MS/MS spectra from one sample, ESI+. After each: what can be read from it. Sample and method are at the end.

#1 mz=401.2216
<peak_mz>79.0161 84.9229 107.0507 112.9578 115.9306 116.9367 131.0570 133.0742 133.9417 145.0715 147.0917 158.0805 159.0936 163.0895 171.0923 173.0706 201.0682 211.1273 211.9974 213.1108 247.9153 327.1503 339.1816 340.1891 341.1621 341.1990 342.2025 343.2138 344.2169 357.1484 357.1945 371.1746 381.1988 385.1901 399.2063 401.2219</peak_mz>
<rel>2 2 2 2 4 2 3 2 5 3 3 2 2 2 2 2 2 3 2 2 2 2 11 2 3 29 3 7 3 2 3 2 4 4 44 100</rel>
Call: Losses from the precursor: C2H4O2 to 341.1990. Fragments with one fitting formula: 147.0917 C9H11N2+. Formula: undetermined. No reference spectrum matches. tR 3.4 min.

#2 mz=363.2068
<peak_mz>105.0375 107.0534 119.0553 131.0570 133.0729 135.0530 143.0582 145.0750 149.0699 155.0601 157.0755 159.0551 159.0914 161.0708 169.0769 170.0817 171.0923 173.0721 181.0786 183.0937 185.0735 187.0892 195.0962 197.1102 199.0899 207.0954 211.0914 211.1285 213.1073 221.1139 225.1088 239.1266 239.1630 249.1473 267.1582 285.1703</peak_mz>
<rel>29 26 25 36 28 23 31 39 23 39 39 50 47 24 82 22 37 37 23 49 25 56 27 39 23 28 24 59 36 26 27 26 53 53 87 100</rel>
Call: Fragments with one fitting formula: 159.0914 C10H11N2+, 157.0755 C10H9N2+. Formula: undetermined. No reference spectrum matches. tR 3.4 min.

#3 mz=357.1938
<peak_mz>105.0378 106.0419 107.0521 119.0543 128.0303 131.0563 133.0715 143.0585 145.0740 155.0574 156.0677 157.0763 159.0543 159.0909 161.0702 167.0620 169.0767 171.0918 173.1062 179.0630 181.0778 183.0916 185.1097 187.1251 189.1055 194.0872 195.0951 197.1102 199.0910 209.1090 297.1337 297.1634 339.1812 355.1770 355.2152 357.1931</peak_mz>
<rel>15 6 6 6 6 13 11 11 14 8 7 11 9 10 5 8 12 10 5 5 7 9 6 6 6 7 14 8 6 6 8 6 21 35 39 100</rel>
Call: Fragments with one fitting formula: 171.0918 C11H11N2+, 157.0763 C10H9N2+. Formula: undetermined. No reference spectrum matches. tR 3.5 min.

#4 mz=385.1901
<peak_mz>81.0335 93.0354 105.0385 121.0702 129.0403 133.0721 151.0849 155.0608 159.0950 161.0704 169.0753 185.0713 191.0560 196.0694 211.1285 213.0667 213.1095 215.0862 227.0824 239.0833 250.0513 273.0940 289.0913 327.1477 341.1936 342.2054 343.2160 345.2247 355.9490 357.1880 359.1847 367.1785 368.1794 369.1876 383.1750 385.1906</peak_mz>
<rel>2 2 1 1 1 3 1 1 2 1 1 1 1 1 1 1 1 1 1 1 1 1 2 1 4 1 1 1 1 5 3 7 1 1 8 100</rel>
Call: Losses from the precursor: H2O to 367.1785. Fragments with one fitting formula: 155.0608 C10H7N2+, 81.0335 C5H5O+. Formula: undetermined. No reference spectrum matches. tR 3.5 min.

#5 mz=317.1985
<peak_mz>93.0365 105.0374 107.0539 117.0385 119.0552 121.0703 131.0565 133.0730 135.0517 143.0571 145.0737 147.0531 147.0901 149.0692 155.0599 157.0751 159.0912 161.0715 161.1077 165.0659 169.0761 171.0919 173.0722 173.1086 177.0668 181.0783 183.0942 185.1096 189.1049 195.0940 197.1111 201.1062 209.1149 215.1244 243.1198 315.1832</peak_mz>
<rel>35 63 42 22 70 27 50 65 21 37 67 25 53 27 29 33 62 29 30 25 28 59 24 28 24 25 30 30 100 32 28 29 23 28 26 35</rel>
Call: Fragments with one fitting formula: 171.0919 C11H11N2+, 161.1077 C10H13N2+, 159.0912 C10H11N2+. Formula: undetermined. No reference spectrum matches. tR 3.6 min.

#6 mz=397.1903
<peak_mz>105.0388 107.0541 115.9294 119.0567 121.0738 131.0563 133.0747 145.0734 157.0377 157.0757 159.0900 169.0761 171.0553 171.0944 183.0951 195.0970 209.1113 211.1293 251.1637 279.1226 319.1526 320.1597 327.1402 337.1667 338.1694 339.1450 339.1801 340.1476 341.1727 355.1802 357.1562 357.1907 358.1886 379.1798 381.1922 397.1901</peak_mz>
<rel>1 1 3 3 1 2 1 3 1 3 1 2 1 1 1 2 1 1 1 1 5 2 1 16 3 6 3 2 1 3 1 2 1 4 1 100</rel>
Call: Losses from the precursor: H2O to 379.1798, C2H2O to 355.1802. Fragments with one fitting formula: 157.0757 C10H9N2+. Formula: undetermined. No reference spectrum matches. tR 3.6 min.

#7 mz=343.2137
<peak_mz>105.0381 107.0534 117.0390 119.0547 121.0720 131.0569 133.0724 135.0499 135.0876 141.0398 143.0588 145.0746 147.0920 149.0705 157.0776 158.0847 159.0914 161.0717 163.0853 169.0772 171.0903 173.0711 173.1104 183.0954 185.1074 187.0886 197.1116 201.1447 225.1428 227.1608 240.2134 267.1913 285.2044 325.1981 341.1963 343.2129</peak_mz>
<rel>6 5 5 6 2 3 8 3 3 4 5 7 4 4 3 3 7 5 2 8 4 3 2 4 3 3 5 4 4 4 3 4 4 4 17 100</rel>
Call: Fragments with one fitting formula: 159.0914 C10H11N2+, 147.0920 C9H11N2+. Formula: undetermined. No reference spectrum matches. tR 3.7 min.

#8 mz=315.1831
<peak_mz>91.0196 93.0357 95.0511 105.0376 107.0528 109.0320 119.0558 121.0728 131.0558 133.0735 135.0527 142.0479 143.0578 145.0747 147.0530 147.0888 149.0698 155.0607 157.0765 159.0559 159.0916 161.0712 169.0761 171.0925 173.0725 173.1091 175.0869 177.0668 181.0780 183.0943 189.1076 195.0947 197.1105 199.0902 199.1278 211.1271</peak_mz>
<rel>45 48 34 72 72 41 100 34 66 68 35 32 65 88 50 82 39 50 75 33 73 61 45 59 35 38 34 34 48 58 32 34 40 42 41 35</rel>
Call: Fragments with one fitting formula: 159.0916 C10H11N2+, 157.0765 C10H9N2+, 155.0607 C10H7N2+. Formula: undetermined. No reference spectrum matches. tR 3.7 min.

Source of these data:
Sample origin: Sarcophyton glaucum
Acquired on: maXis
Method: C18 reverse phase, ESI positive, maXis
Extract: dichloromethane-methanol (1:1)
Material: soft coral crude extract
Strain: S. glaucum clade F
Setting: Peleliu
Latitude and longitude as deposited: 6.98 N, 134.22 E
Project: Sarcophyton coral samples from Palau
